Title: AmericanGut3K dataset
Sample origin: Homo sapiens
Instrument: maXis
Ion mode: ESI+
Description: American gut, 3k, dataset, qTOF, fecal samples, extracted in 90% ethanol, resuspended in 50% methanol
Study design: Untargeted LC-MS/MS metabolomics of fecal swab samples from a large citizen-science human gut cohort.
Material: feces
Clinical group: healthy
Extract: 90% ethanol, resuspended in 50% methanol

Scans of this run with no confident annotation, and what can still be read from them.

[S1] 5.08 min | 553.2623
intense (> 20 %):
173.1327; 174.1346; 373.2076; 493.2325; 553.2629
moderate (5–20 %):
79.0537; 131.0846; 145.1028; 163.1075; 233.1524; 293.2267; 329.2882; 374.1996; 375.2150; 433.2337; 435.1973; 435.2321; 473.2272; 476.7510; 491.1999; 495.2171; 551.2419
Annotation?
Tentative composition C26H42NaO11+. This scan alone may not settle the call.

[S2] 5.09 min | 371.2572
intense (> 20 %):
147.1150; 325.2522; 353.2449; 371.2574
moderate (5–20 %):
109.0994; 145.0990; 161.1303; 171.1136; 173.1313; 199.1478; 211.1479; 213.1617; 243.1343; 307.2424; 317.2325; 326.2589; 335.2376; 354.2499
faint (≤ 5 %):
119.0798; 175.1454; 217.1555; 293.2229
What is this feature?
The ion is C24H35O3+. This scan alone may not settle the call. Confidence 0.97.
Fragment ions: 371.2574 = precursor; 353.2449 = C24H33O2+; 335.2376 = C24H31O+; 326.2589 = C23H34O+•; 325.2522 = C23H33O+; 307.2424 = C23H31+; 211.1479 = C16H19+; 199.1478 = C15H19+; 173.1313 = C13H17+

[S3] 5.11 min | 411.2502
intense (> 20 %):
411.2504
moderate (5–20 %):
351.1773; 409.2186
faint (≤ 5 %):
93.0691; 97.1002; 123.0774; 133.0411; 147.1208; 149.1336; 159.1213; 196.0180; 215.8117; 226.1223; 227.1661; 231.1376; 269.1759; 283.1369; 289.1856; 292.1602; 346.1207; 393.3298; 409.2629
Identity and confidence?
Tentative composition C24H36NaO4+. This scan alone may not settle the call.

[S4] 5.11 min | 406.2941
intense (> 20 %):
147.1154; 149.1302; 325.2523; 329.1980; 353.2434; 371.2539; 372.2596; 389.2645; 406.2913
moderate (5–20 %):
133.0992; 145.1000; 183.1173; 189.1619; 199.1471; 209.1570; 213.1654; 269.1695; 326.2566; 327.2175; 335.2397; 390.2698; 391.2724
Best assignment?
The ion is C24H40NO4+. This scan alone may not settle the call.

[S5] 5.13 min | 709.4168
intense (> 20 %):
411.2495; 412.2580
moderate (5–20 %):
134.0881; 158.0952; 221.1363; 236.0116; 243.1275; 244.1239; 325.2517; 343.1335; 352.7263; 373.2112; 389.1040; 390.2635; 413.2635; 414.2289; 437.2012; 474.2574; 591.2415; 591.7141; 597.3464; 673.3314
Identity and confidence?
Tentative composition C38H61O12+. Confidence 0.60.
Fragment ions: 474.2574 = C27H38O7+•; 437.2012 = C19H33O11+; 412.2580 = C26H36O4+•; 411.2495 = C26H35O4+; 343.1335 = C23H19O3+; 325.2517 = C23H33O+

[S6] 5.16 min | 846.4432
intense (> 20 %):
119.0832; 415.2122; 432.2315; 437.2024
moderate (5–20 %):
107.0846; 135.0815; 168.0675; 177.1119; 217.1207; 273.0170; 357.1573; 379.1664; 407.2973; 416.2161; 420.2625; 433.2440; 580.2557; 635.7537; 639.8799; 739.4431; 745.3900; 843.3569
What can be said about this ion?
Tentative composition C48H64NO12+. This ion alone may not settle the call. Confidence 0.71.
Fragment ions: 745.3900 = C44H57O10+; 580.2557 = C32H38NO9+; 437.2024 = C19H33O11+; 433.2440 = C21H37O9+; 432.2315 = C31H30NO+; 415.2122 = C24H31O6+; 407.2973 = C21H43O7+; 379.1664 = C27H23O2+; 217.1207 = C14H17O2+; 107.0846 = C8H11+

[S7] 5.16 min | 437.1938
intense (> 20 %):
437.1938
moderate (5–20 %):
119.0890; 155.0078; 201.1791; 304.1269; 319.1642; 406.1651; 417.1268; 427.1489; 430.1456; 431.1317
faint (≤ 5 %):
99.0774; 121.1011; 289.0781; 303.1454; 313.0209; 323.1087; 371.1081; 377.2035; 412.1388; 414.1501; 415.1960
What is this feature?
Tentative composition C24H30NaO6+. This scan alone may not settle the call.

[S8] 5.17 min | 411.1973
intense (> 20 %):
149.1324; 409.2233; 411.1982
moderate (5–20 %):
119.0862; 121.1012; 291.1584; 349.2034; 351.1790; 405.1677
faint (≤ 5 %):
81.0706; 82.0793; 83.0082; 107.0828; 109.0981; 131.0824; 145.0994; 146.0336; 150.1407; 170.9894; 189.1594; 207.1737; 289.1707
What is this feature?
The ion is C19H32NaO8+. This scan alone may not settle the call. Confidence 0.90.
Fragment ions: 411.1982 = precursor; 291.1584 = C17H23O4+; 207.1737 = C14H23O+; 170.9894 = C4H4NaO6+; 149.1324 = C11H17+; 146.0336 = C7H7NaO2+•; 121.1012 = C9H13+; 119.0862 = C9H11+; 81.0706 = C6H9+

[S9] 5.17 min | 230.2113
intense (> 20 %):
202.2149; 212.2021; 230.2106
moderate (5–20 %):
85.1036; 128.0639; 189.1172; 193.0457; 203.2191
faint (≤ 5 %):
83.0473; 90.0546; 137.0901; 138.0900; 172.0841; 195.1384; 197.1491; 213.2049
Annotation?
C13H28NO2+; most likely C13H27NO2 as [M+H]+. No structure assigned. This scan alone may not settle the call. Confidence 0.87.
Fragment ions: 230.2106 = precursor; 202.2149 = C12H28NO+; 90.0546 = C3H8NO2+

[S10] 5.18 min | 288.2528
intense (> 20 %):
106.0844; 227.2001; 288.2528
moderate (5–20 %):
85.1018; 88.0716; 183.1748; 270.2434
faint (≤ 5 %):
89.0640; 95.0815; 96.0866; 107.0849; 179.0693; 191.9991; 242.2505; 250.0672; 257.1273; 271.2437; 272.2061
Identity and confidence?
The ion is C16H34NO3+. This scan alone may not settle the call.

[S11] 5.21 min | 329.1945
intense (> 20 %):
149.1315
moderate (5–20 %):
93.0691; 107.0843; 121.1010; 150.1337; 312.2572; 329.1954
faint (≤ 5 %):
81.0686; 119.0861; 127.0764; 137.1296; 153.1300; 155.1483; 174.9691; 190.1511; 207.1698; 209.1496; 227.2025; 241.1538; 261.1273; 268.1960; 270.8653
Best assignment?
C17H29O6+; most likely C17H28O6 as [M+H]+. No structure assigned. This scan alone may not settle the call. Confidence 0.73.
Fragment ions: 329.1954 = precursor; 149.1315 = C11H17+; 121.1010 = C9H13+; 107.0843 = C8H11+; 93.0691 = C7H9+

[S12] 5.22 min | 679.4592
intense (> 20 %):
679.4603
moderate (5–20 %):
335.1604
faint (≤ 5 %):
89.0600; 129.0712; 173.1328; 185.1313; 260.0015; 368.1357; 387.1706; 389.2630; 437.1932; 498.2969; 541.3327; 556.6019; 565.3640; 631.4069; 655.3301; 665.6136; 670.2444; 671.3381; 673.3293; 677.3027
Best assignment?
Tentative composition C33H68NaO12+. This ion alone may not settle the call.

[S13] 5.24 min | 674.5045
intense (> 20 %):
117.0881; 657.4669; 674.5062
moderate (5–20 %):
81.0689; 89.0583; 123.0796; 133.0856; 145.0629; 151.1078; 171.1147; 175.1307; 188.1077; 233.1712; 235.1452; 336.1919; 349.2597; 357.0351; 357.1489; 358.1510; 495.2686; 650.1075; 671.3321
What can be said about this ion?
The ion is C33H72NO12+. This scan alone may not settle the call.

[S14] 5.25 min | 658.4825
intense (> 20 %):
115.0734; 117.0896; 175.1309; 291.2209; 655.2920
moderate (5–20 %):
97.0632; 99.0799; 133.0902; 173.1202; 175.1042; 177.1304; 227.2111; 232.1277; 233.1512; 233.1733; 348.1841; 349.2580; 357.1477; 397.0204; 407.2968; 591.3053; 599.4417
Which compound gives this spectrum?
Formula candidates: C35H68N3O6S+, score 0.10.

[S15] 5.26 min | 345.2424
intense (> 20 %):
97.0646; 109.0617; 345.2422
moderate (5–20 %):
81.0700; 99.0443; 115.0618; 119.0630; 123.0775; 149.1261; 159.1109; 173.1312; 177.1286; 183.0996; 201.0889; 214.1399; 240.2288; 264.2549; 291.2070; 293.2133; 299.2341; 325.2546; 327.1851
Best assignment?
The ion is C22H33O3+. This scan alone may not settle the call.

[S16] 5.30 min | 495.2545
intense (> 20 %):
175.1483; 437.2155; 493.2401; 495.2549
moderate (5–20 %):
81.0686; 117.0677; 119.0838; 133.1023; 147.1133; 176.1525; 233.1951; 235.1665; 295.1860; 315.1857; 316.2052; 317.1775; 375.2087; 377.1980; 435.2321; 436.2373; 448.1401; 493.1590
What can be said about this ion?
Tentative composition C24H40NaO9+. This scan alone may not settle the call.

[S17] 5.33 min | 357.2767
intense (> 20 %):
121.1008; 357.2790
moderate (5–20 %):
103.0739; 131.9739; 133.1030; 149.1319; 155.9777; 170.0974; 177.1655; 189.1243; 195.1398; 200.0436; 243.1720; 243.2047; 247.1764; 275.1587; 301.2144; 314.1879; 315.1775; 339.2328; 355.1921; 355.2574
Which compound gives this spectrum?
Tentative composition C24H37O2+. This scan alone may not settle the call.

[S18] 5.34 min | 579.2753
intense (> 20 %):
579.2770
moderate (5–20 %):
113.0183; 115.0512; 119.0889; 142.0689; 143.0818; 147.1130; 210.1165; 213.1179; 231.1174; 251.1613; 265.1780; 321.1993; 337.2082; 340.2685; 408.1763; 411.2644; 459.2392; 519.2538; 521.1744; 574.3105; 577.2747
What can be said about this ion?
Tentative composition C28H44NaO11+. This scan alone may not settle the call.

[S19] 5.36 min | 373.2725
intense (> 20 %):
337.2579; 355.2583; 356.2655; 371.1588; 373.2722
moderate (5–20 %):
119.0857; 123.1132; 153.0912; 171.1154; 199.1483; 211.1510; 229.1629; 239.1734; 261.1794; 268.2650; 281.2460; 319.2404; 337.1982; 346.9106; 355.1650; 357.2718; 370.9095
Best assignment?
The ion is C24H37O3+.

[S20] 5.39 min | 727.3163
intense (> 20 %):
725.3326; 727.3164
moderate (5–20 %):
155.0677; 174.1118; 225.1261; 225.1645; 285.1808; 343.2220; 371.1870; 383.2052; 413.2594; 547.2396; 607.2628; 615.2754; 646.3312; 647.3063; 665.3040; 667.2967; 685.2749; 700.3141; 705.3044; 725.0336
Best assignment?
Tentative composition C33H52NaO16+. This ion alone may not settle the call. Confidence 0.61.
Fragment ions: 727.3164 = precursor; 667.2967 = C33H47O14+; 665.3040 = C30H49O16+; 647.3063 = C32H48NaO12+; 547.2396 = C25H39O13+; 343.2220 = C20H32NaO3+; 285.1808 = C17H26NaO2+; 225.1645 = C17H21+; 225.1261 = C16H17O+; 155.0677 = C6H12NaO3+

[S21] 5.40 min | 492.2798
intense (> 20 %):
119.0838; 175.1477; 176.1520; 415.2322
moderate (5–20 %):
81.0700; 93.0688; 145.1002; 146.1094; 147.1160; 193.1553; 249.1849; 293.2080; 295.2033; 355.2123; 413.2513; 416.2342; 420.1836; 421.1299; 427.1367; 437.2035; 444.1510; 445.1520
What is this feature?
C23H42NO10+; most likely C23H38O10 as [M+NH4]+. No structure assigned. Confidence 0.82.
Fragment ions: 420.1836 = C18H30NO10+; 415.2322 = C21H35O8+; 413.2513 = C22H37O7+; 355.2123 = C19H31O6+; 295.2033 = C21H27O+; 249.1849 = C16H25O2+; 175.1477 = C13H19+; 147.1160 = C11H15+; 145.1002 = C11H13+; 93.0688 = C7H9+; 81.0700 = C6H9+
Structure candidates for C23H38O10 [M+NH4]+, most likely first: (4,6,7,9-tetraacetyloxy-5-propyldecan-2-yl) acetate, CCCC(C(CC(C)OC(C)=O)OC(C)=O)C(OC(C)=O)C(CC(C)OC(C)=O)OC(C)=O 0.09; CCCC(CC(CC(CC(CC(C)OC(C)=O)OC(C)=O)OC(C)=O)OC(C)=O)OC(C)=O (in silico) 0.05; other 0.86

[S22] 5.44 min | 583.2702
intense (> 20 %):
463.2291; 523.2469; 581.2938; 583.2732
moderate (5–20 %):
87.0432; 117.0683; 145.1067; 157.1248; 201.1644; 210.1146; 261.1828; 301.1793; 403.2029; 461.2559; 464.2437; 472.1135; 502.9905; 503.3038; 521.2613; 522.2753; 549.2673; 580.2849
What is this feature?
Tentative composition C27H44NaO12+. This scan alone may not settle the call.
